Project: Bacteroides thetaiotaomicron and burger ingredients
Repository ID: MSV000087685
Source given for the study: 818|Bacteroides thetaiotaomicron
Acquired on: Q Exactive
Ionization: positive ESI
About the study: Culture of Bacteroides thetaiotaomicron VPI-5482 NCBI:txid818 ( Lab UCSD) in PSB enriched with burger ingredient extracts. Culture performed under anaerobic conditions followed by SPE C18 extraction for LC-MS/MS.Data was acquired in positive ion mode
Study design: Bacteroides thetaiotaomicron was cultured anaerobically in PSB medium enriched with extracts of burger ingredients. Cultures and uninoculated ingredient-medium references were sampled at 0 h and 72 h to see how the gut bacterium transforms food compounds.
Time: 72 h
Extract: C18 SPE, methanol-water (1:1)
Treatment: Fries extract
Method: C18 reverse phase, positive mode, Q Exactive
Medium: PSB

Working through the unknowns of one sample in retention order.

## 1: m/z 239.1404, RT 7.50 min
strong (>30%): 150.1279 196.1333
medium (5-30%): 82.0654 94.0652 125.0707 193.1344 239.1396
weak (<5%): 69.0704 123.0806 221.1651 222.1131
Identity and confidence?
Small ions: 150.1279 C10H16N+, 94.0652 C6H8N+, 82.0654 C5H8N+.

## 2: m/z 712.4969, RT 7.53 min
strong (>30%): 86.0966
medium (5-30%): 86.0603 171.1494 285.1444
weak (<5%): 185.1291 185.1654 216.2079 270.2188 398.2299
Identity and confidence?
Small ions: 171.1494 C9H19N2O+, 86.0966 C5H12N+, 86.0603 C4H8NO+. Often a marker: 86.0966 (leucine or isoleucine immonium); isomers are possible.

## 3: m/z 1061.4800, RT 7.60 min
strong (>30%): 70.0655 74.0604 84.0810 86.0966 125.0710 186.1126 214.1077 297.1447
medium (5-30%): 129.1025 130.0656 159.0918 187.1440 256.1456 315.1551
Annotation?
Small ions: 159.0918 C10H11N2+, 130.0656 C9H8N+, 129.1025 C6H13N2O+, 125.0710 C6H9N2O+, 86.0966 C5H12N+, 84.0810 C5H10N+, 74.0604 C3H8NO+, 70.0655 C4H8N+. Often a marker: 159.0918 (tryptophan immonium), 86.0966 (leucine or isoleucine immonium), 84.0810 (lysine or pipecolate immonium); isomers are possible.

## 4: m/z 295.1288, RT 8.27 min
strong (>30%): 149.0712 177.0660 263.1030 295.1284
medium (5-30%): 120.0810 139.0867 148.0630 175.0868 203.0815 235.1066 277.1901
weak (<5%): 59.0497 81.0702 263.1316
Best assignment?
Mass differences fit CH4O to 263.1030, C6H10O4 to 149.0712. Ranked ion formulas (unconfirmed): C14H19N2O5+ (89% of fragment height). The first would be C14H18N2O5 as [M+H]+. Under C14H19N2O5+: main product ions: 263.1030 C13H15N2O4+, 203.0815 C11H11N2O2+, 177.0660 C9H9N2O2+, 175.0868 C10H11N2O+, 149.0712 C8H9N2O+, 139.0867 C7H11N2O+, 120.0810 C8H10N+, 81.0702 C6H9+, 59.0497 C3H7O+.

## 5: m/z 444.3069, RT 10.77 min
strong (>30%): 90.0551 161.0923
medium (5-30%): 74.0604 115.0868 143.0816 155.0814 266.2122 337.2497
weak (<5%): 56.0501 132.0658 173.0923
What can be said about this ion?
Tentative composition C22H42N3O6+.
Peak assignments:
m/z 74.0604 C3H8NO+
m/z 90.0551 C3H8NO2+
m/z 115.0868 C5H11N2O+
m/z 143.0816 C6H11N2O2+
m/z 155.0814 C7H11N2O2+
m/z 161.0923 C6H13N2O3+
m/z 266.2122 C16H28NO2+
m/z 337.2497 C19H33N2O3+

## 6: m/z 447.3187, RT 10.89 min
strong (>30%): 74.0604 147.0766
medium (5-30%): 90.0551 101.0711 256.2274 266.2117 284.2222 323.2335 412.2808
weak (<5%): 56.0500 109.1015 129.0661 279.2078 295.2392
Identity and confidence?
Tentative composition C21H43N4O6+. Another ion of the same compound would help confirm this.
Peak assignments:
m/z 56.0500 C3H6N+
m/z 74.0604 C3H8NO+
m/z 90.0551 C3H8NO2+
m/z 101.0711 C4H9N2O+
m/z 129.0661 C5H9N2O2+
m/z 147.0766 C5H11N2O3+
m/z 256.2274 C15H30NO2+
m/z 266.2117 C16H28NO2+
m/z 284.2222 C16H30NO3+
m/z 323.2335 C18H31N2O3+
m/z 412.2808 C21H38N3O5+

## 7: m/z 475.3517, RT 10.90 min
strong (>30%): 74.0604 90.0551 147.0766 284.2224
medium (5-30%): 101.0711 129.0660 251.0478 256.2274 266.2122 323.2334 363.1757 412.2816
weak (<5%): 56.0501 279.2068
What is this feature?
Small ions: 147.0766 C5H11N2O3+, 129.0660 C5H9N2O2+, 101.0711 C4H9N2O+, 90.0551 C3H8NO2+, 74.0604 C3H8NO+. Ranked ion formulas (unconfirmed): C28H47N2O4+ (82% of fragment height).

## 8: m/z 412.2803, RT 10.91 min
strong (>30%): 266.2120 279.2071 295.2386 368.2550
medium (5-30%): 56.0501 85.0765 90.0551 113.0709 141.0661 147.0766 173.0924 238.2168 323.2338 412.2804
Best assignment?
Ion C21H38N3O5+, likely [M+H]+ of C21H37N3O5; structure open.
Peak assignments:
m/z 56.0501 C3H6N+
m/z 85.0765 C4H9N2+
m/z 90.0551 C3H8NO2+
m/z 113.0709 C5H9N2O+
m/z 141.0661 C6H9N2O2+
m/z 147.0766 C5H11N2O3+
m/z 173.0924 C7H13N2O3+
m/z 238.2168 C15H28NO+
m/z 266.2120 C16H28NO2+
m/z 279.2071 C16H27N2O2+
m/z 295.2386 C17H31N2O2+
m/z 323.2338 C18H31N2O3+
m/z 368.2550 C19H34N3O4+
m/z 412.2804 precursor
